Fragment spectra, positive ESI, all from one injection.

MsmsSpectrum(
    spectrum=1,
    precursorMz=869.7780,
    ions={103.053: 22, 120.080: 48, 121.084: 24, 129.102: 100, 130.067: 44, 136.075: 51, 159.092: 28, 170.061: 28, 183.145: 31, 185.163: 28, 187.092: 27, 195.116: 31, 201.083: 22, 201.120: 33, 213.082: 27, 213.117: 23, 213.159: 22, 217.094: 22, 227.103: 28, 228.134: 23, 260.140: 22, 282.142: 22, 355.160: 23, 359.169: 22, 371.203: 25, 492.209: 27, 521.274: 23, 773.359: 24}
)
Formula: undetermined. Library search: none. It comes off at 17.7 min.

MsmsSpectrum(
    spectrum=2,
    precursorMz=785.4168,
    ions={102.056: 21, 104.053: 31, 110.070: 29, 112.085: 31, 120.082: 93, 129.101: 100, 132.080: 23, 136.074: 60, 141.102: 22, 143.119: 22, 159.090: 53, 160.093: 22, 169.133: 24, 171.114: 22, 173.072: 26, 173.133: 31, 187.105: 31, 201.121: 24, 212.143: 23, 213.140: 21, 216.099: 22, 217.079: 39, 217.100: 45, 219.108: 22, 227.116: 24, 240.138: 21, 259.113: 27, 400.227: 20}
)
Small ions: 173.133 C13H17+, 143.119 C7H15N2O+. Formula: undetermined. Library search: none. It comes off at 17.8 min.

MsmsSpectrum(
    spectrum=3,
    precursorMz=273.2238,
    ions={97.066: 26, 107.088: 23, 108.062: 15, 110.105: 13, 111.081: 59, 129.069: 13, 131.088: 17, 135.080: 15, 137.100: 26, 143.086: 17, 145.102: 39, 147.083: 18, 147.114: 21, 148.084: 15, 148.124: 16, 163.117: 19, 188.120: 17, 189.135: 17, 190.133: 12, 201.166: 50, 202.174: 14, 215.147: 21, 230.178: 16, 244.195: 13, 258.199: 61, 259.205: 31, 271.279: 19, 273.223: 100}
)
Small ions: 111.081 C7H11O+, 97.066 C6H9O+. Tentative formulas, best first: C16H33OS+, score 0.15. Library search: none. It comes off at 18.7 min.

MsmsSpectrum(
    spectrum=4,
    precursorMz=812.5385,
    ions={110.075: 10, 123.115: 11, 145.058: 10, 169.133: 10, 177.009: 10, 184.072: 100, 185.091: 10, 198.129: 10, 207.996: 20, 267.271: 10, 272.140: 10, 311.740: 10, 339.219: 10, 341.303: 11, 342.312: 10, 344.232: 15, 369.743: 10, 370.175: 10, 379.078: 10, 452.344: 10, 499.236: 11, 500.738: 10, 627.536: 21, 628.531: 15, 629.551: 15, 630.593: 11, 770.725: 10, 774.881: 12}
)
Tentatively the lipid PS 38:4 (C44H78NO10P, [M+H]+). It comes off at 19.4 min.
Peak assignments: 629.551 C41H73O4+ (loss of C3H6NO6P); 628.531 C40H70NO4+ (loss of C4H9O6P); 627.536 C41H71O4+ (loss of C3H8NO6P); 370.175 C18H29NO5P+; 344.232 C18H35NO3P+; 341.303 C21H41O3+; 184.072 C5H15NO4P+; 123.115 C9H15+

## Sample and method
Acquired on: maXis
Run type: blank
Method: aqueous extract, maXis
Study: Human dataset
